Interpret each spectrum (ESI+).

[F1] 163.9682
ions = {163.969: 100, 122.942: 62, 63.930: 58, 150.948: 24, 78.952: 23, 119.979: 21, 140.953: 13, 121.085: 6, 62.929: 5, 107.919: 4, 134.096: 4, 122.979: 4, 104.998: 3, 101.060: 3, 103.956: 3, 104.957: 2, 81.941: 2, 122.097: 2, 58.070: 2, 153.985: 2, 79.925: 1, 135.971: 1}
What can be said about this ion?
Likely inorganic or metal-containing ion. Retention time: 652 s.

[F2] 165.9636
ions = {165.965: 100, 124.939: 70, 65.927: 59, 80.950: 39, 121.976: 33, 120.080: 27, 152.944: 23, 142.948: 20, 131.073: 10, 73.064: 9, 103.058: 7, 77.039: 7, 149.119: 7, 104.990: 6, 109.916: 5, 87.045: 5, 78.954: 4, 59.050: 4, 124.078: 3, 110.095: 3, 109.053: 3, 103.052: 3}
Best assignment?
Likely inorganic or metal-containing ion. Retention time: 653 s.

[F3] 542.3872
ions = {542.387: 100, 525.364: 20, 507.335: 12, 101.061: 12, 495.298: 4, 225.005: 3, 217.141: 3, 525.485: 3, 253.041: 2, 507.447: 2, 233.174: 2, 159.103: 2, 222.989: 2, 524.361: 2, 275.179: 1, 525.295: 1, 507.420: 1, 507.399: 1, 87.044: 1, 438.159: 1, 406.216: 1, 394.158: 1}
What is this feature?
Losses from the precursor: NH3 to 525.364. By mass alone: 87.044 C4H7O2+. Retention time: 676 s.

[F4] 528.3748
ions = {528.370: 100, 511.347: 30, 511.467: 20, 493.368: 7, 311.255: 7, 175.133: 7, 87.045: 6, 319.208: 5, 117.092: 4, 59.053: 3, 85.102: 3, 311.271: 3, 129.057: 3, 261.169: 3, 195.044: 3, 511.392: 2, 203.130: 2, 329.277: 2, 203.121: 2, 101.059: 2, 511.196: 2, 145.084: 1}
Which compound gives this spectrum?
Losses from the precursor: NH3 to 511.347. By mass alone: 117.092 C6H13O2+, 87.045 C4H7O2+, 85.102 C6H13+. Retention time: 678 s.

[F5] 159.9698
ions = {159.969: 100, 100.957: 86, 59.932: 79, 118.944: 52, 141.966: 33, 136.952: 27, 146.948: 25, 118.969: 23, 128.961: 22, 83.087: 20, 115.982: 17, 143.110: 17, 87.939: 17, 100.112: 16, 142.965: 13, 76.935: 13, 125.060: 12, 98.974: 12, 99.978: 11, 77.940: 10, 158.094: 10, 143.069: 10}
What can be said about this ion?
Likely inorganic or metal-containing ion. Retention time: 680 s.

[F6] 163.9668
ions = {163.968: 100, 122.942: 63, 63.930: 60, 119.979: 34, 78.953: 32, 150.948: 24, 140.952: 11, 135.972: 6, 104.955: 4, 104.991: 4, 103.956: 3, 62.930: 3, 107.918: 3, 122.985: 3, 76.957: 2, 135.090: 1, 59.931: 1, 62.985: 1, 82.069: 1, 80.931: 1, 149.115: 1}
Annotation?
Likely inorganic or metal-containing ion. Retention time: 813 s.

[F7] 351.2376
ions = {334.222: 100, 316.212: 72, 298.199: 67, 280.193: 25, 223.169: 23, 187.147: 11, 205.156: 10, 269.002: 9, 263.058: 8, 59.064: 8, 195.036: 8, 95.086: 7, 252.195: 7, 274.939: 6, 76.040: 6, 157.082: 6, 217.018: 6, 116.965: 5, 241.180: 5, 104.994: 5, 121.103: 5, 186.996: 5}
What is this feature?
By mass alone: 95.086 C7H11+, 76.040 C2H6NO2+. Retention time: 834 s.

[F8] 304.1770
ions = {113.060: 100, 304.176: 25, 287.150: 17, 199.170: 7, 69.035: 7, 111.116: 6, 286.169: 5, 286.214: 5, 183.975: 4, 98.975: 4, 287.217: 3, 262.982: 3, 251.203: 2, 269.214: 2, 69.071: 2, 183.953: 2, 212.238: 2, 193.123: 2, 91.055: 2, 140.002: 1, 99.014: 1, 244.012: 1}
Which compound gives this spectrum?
Tentatively C=C(C)C(=O)OCCOCCOCCOC(=O)C(=C)C or a related isomer (C14H22O6, [M+NH4]+). Retention time: 877 s.
Ranked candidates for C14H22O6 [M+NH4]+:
C=C(C)C(=O)OCCOCCOCCOC(=O)C(=C)C, p=46%
none of these, p=54%
Annotated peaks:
304.176: precursor
287.150: C14H23O6+ (loss of NH3)
199.170: C12H23O2+
113.060: C6H9O2+
111.116: C8H15+
69.035: C4H5O+

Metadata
Sample origin: Homo sapiens
Material: lipid standards
Run type: standard
Method: positive mode
Project: Metabolomics Workbench ST000695 - GNPS - Pilot metabolomics study of aromatase inhibitor associated arthralgias
Accession: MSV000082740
